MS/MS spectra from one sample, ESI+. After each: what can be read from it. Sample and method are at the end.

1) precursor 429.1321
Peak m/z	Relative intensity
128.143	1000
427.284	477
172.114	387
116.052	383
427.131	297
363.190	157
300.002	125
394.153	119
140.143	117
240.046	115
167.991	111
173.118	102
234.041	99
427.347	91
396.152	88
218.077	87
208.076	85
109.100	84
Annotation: Small ions: 140.143 C9H18N+, 128.143 C8H18N+. Retention time: 13.4 min.

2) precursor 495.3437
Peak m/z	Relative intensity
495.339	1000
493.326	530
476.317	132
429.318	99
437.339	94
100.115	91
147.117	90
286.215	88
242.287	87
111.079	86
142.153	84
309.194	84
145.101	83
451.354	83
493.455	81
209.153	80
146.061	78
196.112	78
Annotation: Neutral losses: CO2 to 451.354. Ranked ion formulas (unconfirmed): C27H47N2O6+ 0.43. Retention time: 12.3 min.

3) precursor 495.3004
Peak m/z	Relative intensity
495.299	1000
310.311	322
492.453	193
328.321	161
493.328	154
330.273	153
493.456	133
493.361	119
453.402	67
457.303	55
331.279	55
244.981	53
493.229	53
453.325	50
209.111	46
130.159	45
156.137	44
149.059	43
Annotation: Small ions: 130.159 C8H20N+. Retention time: 13.3 min.

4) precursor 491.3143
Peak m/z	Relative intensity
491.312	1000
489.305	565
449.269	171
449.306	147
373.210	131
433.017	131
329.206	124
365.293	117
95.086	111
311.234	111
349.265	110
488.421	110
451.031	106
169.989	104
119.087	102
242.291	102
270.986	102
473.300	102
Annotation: Neutral losses: H2O to 473.300. Small ions: 95.086 C7H11+. Retention time: 12.3 min.

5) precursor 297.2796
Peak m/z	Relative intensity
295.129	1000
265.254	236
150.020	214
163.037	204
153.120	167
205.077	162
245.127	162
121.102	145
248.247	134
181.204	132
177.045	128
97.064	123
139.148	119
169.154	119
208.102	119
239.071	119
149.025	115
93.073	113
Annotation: Best ion formula, uncertain: C19H37O2+. This scan alone may not settle the call. Much of the strong signal is not assigned to this ion. Retention time: 12.1 min.

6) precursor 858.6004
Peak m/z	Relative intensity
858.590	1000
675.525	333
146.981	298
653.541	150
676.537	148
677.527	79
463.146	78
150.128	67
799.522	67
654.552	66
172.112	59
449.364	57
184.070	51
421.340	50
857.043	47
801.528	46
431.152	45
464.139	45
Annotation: Best ion formula, uncertain: C48H86NNaO8P+. Confidence 0.58. Retention time: 13.1 min.
Peaks:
- m/z 146.981 C2H5NaO4P+
- m/z 150.128 C10H16N+
- m/z 172.112 C12H14N+
- m/z 799.522 C45H77NaO8P+ loss of C3H9N
- m/z 858.590 C48H86NNaO8P+ (precursor)

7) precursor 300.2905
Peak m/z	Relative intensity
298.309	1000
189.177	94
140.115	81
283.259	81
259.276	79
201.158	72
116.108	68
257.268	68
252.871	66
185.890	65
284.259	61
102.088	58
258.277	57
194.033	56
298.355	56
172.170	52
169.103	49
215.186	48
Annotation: Best ion formula, uncertain: C18H38NO2+. Much of the strong signal is not assigned to this ion. Retention time: 12.7 min.

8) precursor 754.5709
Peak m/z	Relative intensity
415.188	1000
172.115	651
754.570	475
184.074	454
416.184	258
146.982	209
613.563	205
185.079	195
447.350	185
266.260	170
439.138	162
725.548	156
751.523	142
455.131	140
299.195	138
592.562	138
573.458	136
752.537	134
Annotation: A weak lead: PE O-36:1, C41H82NO7P, [M+Na]+. This ion alone may not settle the call. Confidence 0.55. Retention time: 12.7 min.
Peaks:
- m/z 415.188 C18H33NaO7P+
- m/z 416.184 C17H32NNaO7P+
- m/z 725.548 C40H79NaO7P+ loss of CH3N
- m/z 754.570 C41H82NNaO7P+ (precursor)

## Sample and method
Source given for the study: mixed oral bacterial isolates
Acquired on: maXis
Preparation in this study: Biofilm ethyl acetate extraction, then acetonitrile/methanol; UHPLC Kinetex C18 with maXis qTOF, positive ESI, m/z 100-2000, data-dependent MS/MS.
This injection: material: biofilm extract
Data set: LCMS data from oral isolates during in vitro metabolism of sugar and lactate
Keywords: oral bacteria
